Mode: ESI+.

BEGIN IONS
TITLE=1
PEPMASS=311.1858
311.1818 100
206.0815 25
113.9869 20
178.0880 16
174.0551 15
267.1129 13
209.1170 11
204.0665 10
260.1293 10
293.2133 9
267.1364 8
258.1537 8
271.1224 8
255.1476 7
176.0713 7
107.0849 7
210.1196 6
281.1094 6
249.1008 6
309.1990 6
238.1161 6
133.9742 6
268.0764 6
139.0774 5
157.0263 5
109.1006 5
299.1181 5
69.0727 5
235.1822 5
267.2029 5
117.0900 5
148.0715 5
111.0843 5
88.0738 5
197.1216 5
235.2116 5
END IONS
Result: Small ions: 109.1006 C8H13+. It comes off at 2024 s.

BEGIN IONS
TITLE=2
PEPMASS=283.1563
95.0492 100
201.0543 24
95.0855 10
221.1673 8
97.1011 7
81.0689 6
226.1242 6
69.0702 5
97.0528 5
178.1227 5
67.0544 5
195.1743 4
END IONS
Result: C15H23O5+; most likely C15H22O5 as [M+H]+. No structure assigned. (p = 0.78). It comes off at 2005 s.
Peak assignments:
67.0544 C5H7+
69.0702 C5H9+
81.0689 C6H9+
95.0492 C6H7O+ (loss of C9H16O4)
95.0855 C7H11+ (loss of C8H12O5)
97.1011 C7H13+ (loss of C8H10O5)
195.1743 C13H23O+ (loss of C2O4)

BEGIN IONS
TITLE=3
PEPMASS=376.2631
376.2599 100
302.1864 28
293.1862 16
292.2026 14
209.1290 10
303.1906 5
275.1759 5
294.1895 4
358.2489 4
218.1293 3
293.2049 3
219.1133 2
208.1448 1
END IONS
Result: [M+H]+ of C21H33N3O3, probably CC(C)(C)C(=O)Nc1cc(NC(=O)C(C)(C)C)cc(NC(=O)C(C)(C)C)c1. (p = 0.75). It comes off at 1988 s.
Peak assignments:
208.1448 C11H18N3O+ (loss of C10H16O2)
209.1290 C11H17N2O2+ (loss of C10H17NO)
218.1293 C12H16N3O+ (loss of C9H18O2)
219.1133 C12H15N2O2+ (loss of C9H19NO)
275.1759 C16H23N2O2+ from *c1cc(NC(=O)C(C)(C)C)cc(NC(=O)C(C)(C)C)c1
292.2026 C16H26N3O2+ from *Nc1cc(NC(=O)C(C)(C)C)cc(NC(=O)C(C)(C)C)c1
293.1862 C16H25N2O3+ (loss of C5H9N)
302.1864 C17H24N3O2+ (loss of C4H10O)
358.2489 C21H32N3O2+ (loss of H2O)
376.2599 precursor
Possible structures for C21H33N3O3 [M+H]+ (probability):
CC(C)(C)C(=O)Nc1cc(NC(=O)C(C)(C)C)cc(NC(=O)C(C)(C)C)c1: 0.75
not listed: 0.25

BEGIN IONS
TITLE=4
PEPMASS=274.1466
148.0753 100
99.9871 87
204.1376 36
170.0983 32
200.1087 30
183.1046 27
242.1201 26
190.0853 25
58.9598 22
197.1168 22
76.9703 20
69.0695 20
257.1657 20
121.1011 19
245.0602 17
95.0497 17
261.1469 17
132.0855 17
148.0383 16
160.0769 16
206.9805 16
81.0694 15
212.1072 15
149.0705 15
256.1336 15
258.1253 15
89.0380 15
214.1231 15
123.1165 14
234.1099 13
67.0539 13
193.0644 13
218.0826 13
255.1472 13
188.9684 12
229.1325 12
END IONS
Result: C16H20NO3+; most likely C16H19NO3 as [M+H]+. No structure assigned. (p = 0.87). It comes off at 1527 s.
Peak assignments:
67.0539 C5H7+
69.0695 C5H9+
81.0694 C6H9+ (loss of C10H11NO3)
89.0380 C7H5+ (loss of C9H15NO3)
95.0497 C6H7O+ (loss of C10H13NO2)
121.1011 C9H13+ (loss of C7H7NO3)
123.1165 C9H15+ (loss of C7H5NO3)
148.0383 C8H6NO2+ (loss of C8H14O)
148.0753 C9H10NO+ (loss of C7H10O2)
160.0769 C10H10NO+ (loss of C6H10O2)
183.1046 C13H13N+•
190.0853 C11H12NO2+ (loss of C5H8O)
193.0644 C14H9O+ (loss of C2H11NO2)
197.1168 C11H17O3+ (loss of C5H3N)
204.1376 C13H18NO+ (loss of C3H2O2)
212.1072 C14H14NO+ (loss of C2H6O2)
214.1231 C14H16NO+ (loss of C2H4O2)
218.0826 C12H12NO3+ (loss of C4H8)
256.1336 C16H18NO2+ (loss of H2O)
258.1253 C16H18O3+•
Possible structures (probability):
beta-ERYTHROIDINE, COC1C=CC2=CCN3CCC4=C(CC(=O)OC4)C23C1 as [M+H]+: 0.17
Obscurolide-B4, CC=CC(O)C1OC(=O)CC1Nc1ccc(COC)cc1 as [M+H-H2O]+: 0.06
not listed: 0.77

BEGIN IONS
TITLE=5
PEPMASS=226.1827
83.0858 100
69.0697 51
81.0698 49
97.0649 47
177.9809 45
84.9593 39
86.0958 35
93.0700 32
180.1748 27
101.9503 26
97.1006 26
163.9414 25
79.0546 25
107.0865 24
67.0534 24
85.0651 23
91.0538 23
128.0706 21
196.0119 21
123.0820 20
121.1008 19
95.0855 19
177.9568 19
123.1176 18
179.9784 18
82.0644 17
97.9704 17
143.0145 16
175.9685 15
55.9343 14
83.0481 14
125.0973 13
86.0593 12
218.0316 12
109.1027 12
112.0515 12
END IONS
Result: C13H24NO2+; most likely C13H23NO2 as [M+H]+. No structure assigned. (p = 0.84). It comes off at 1545 s.
Peak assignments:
67.0534 C5H7+ (loss of C8H17NO2)
69.0697 C5H9+ (loss of C8H15NO2)
79.0546 C6H7+ (loss of C7H17NO2)
81.0698 C6H9+ (loss of C7H15NO2)
82.0644 C5H8N+ (loss of C8H16O2)
83.0481 C5H7O+ (loss of C8H17NO)
83.0858 C6H11+ (loss of C7H13NO2)
85.0651 C5H9O+ (loss of C8H15NO)
86.0593 C4H8NO+ (loss of C9H16O)
86.0958 C5H12N+ (loss of C8H12O2)
91.0538 C7H7+ (loss of C6H17NO2)
93.0700 C7H9+ (loss of C6H15NO2)
95.0855 C7H11+ (loss of C6H13NO2)
97.0649 C6H9O+ (loss of C7H15NO)
97.1006 C7H13+ (loss of C6H11NO2)
107.0865 C8H11+ (loss of C5H13NO2)
121.1008 C9H13+ (loss of C4H11NO2)
123.1176 C9H15+ (loss of C4H9NO2)
125.0973 C8H13O+ (loss of C5H11NO)
128.0706 C6H10NO2+ (loss of C7H14)
180.1748 C12H22N+ (loss of CH2O2)

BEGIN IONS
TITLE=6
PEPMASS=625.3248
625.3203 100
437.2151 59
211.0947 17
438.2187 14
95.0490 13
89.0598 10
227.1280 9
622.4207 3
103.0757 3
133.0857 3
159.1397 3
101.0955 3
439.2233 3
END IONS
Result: Tentative composition C30H50NaO12+. (p = 0.58). It comes off at 1951 s.
Peak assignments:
89.0598 C4H9O2+
95.0490 C6H7O+
101.0955 C6H13O+
103.0757 C5H11O2+
133.0857 C6H13O3+
211.0947 C9H16NaO4+
227.1280 C12H19O4+
625.3203 precursor
Possible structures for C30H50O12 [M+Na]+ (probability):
CC(CC(=O)O)OC1OC(COC(=O)C(C)(C)C)C(OC(=O)C(C)(C)C)C(OC(=O)C(C)(C)C)C1OC(=O)C(C)(C)C: 0.38
not listed: 0.62

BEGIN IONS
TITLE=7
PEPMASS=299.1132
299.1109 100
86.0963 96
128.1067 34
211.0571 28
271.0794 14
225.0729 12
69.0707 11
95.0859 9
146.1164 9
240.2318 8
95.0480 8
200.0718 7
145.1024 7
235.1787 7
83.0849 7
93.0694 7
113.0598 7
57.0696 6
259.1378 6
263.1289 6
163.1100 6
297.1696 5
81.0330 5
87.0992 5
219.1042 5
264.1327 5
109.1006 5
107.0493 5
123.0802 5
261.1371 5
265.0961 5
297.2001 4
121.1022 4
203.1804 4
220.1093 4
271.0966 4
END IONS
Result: Neutral losses: C2H4 to 271.0794. Small ions: 145.1024 C11H13+, 95.0859 C7H11+, 93.0694 C7H9+, 86.0963 C5H12N+, 83.0849 C6H11+, 69.0707 C5H9+, 57.0696 C4H9+. It comes off at 1572 s.

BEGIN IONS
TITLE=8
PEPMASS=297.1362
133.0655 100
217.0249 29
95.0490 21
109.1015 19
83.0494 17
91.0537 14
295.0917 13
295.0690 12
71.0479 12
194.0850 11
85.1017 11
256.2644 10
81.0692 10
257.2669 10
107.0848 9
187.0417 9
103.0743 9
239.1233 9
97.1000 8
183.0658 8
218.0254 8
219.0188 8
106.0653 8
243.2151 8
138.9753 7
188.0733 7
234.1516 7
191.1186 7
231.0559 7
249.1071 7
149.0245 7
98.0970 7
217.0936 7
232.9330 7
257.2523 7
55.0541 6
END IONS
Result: Tentative composition C15H21O6+. (p = 0.58). It comes off at 1879 s.
Peak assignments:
55.0541 C4H7+
81.0692 C6H9+
83.0494 C5H7O+
85.1017 C6H13+
91.0537 C7H7+
95.0490 C6H7O+
97.1000 C7H13+
103.0743 C5H11O2+ (loss of C10H10O4)
107.0848 C8H11+ (loss of C7H10O6)
109.1015 C8H13+ (loss of C7H8O6)
133.0655 C9H9O+ (loss of C6H12O5)
149.0245 C8H5O3+ (loss of C7H16O3)
183.0658 C9H11O4+ (loss of C6H10O2)

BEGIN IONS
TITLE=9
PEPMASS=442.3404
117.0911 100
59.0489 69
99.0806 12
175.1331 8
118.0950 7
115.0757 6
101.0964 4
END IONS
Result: [M+NH4]+ of C21H44O8, probably PPG (7), CC(O)COC(C)COC(C)COC(C)COC(C)COC(C)COC(C)CO. Class: Organooxygen compounds. (p = 0.85). It comes off at 1477 s.
Peak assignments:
59.0489 C3H7O+
99.0806 C6H11O+
101.0964 C6H13O+
115.0757 C6H11O2+
117.0911 C6H13O2+
175.1331 C9H19O3+
Possible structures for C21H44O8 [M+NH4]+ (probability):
PPG (7), CC(O)COC(C)COC(C)COC(C)COC(C)COC(C)COC(C)CO: 0.85
CC(O)COCC(C)OCC(C)OCC(C)OCC(C)OCC(C)OCC(C)O: 0.03
not listed: 0.12

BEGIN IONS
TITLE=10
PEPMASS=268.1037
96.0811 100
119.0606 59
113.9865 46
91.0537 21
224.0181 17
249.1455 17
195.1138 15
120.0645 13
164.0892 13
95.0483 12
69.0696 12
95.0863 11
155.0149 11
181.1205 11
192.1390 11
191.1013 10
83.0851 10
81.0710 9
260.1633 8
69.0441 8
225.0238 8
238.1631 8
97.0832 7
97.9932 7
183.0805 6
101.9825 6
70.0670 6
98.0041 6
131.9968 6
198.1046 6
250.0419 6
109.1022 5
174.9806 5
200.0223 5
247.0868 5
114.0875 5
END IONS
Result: Small ions: 91.0537 C7H7+, 83.0851 C6H11+, 69.0696 C5H9+, 69.0441 C3H5N2+. It comes off at 1535 s.

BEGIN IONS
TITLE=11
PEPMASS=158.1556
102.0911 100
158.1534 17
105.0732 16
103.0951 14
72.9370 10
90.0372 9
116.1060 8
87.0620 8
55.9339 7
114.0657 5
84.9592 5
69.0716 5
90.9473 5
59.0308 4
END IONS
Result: C9H20NO+; most likely C9H19NO as [M+H]+. No structure assigned. (p = 0.84). It comes off at 1820 s.
Peak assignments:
102.0911 C5H12NO+ (loss of C4H8)
116.1060 C6H14NO+ (loss of C3H6)
158.1534 precursor

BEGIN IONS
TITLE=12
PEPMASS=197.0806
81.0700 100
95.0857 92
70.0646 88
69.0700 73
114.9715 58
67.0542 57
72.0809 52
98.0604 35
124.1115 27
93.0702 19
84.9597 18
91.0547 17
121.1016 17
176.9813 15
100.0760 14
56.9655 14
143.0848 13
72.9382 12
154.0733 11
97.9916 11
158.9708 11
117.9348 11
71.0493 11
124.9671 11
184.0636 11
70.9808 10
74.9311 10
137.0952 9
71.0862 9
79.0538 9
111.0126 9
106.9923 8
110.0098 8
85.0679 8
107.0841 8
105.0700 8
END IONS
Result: Neutral losses: HNCO to 154.0733. Small ions: 121.1016 C9H13+, 105.0700 C8H9+, 95.0857 C7H11+, 93.0702 C7H9+, 91.0547 C7H7+, 81.0700 C6H9+, 79.0538 C6H7+, 71.0862 C5H11+, 69.0700 C5H9+, 67.0542 C5H7+. It comes off at 1432 s.

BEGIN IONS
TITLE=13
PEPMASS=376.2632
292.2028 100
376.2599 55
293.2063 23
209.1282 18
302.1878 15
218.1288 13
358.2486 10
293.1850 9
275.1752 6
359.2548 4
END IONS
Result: Tentatively CC(C)(C)C(=O)Nc1cc(NC(=O)C(C)(C)C)cc(NC(=O)C(C)(C)C)c1 (C21H33N3O3, [M+H]+). (p = 0.64). It comes off at 1965 s.
Peak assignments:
209.1282 C11H17N2O2+ (loss of C10H17NO)
218.1288 C12H16N3O+ (loss of C9H18O2)
275.1752 C16H23N2O2+ (loss of C5H11NO)
292.2028 C16H26N3O2+ (loss of C5H8O)
293.1850 C16H25N2O3+ (loss of C5H9N)
358.2486 C21H32N3O2+ (loss of H2O)
376.2599 precursor
Possible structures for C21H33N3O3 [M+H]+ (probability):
CC(C)(C)C(=O)Nc1cc(NC(=O)C(C)(C)C)cc(NC(=O)C(C)(C)C)c1: 0.64
CC(C)CC(=O)Nc1cc(NC(=O)C(C)(C)C)cc(NC(=O)C(C)(C)C)c1: 0.04
not listed: 0.32

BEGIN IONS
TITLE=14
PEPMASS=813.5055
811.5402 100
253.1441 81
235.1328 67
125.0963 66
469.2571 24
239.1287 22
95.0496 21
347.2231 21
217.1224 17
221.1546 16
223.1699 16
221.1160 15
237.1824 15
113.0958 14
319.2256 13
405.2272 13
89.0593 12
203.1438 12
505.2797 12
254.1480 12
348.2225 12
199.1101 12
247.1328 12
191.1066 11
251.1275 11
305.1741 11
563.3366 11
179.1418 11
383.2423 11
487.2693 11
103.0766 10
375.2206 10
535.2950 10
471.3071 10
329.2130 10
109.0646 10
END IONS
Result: Small ions: 103.0766 C5H11O2+, 89.0593 C4H9O2+. It comes off at 1884 s.

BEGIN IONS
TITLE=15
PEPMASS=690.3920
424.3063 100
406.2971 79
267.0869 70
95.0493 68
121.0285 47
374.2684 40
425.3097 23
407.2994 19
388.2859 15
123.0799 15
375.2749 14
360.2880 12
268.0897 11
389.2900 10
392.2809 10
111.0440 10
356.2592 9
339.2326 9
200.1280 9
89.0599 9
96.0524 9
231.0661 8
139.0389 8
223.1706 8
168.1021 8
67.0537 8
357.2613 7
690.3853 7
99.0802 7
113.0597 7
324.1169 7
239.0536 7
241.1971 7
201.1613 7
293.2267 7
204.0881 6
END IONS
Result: C37H56NO11+; most likely C37H55NO11 as [M+H]+. No structure assigned. (p = 0.85). It comes off at 1524 s.
Peak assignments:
67.0537 C5H7+
95.0493 C6H7O+
99.0802 C6H11O+
111.0440 C6H7O2+
113.0597 C6H9O2+
121.0285 C7H5O2+
123.0799 C8H11O+
139.0389 C7H7O3+
168.1021 C9H14NO2+
200.1280 C10H18NO3+
204.0881 C8H14NO5+
223.1706 C14H23O2+
231.0661 C13H11O4+
239.0536 C11H11O6+
267.0869 C13H15O6+
293.2267 C22H29+
339.2326 C23H31O2+
356.2592 C23H34NO2+
357.2613 C20H37O5+
360.2880 C23H38NO2+
374.2684 C23H36NO3+
375.2749 C20H39O6+
388.2859 C24H38NO3+
389.2900 C21H41O6+
392.2809 C23H38NO4+
406.2971 C24H40NO4+
424.3063 C24H42NO5+
690.3853 precursor

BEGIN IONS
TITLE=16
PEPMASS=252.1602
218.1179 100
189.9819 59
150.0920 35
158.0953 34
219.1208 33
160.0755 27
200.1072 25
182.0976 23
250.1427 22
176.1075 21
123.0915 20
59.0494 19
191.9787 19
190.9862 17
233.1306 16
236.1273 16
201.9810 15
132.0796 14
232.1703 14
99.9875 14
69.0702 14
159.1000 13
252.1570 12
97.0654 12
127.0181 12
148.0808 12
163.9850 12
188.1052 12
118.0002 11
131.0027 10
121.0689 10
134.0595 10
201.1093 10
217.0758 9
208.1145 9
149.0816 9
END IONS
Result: Tentative composition C12H23NNaO3+. This ion alone may not settle the call. Much of the strong signal is not assigned to this ion. It comes off at 1409 s.

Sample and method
Source: Nocardia
Mass spectrometer: maXis
Preparation in this study: Cultures grown in DMBgly, KsB, MM9 or R4 media; extracts analysed by LC-MS/MS on a maXis qTOF.
Sample: medium: MM9; strain: IFM0406
Dataset: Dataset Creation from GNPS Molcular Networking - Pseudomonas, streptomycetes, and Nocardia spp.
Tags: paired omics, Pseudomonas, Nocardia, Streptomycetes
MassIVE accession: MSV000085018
